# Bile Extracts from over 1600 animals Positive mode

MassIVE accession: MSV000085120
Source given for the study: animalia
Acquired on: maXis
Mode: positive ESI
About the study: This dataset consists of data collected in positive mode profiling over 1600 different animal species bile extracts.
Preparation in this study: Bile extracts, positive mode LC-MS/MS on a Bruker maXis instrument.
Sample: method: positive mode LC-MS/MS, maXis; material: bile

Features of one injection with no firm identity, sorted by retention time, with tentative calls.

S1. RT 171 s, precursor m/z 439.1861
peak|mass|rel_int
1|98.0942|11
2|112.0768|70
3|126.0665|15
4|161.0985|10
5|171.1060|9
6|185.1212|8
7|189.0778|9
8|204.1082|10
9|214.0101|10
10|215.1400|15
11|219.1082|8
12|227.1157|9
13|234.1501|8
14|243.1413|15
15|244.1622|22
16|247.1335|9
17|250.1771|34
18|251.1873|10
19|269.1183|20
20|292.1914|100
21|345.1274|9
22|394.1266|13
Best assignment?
Precursor loses C2H7N to 394.1266. Fragments with one fitting formula: 112.0768 C6H10NO+. No formula scored well. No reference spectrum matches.

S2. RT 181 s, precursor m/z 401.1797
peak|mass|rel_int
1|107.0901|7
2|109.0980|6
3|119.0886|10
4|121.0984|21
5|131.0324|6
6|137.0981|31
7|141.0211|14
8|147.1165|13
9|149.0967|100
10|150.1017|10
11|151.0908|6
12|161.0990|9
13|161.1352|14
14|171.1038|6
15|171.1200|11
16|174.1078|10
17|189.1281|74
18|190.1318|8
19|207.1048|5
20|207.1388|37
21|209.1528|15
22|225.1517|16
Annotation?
Fragments with one fitting formula: 149.0967 C10H13O+, 147.1165 C11H15+. No formula scored well. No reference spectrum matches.

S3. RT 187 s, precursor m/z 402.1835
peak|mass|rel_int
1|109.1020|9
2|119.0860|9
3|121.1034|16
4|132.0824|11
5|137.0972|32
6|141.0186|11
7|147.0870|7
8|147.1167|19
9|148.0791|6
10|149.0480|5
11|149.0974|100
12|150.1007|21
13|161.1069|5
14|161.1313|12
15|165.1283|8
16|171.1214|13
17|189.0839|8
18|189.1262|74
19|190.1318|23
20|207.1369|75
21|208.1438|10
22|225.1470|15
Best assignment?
Fragments with one fitting formula: 165.1283 C11H17O+, 147.1167 C11H15+, 137.0972 C9H13O+, 119.0860 C9H11+, 109.1020 C8H13+. No formula scored well. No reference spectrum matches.
